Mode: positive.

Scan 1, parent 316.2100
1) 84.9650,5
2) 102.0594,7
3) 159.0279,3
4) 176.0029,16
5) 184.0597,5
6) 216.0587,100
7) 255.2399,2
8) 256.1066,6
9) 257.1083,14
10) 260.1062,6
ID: Best ion formula, uncertain: C16H30NO5+. This scan alone may not settle the call. Much of the strong signal is not assigned to this ion. RT 3.2 min.

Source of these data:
Organism: Homo sapiens
MS platform: LTQ Velos ETD
Method: LC-MS/MS lipidomics, positive mode
Clinical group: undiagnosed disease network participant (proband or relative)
Material: blood plasma
Dataset: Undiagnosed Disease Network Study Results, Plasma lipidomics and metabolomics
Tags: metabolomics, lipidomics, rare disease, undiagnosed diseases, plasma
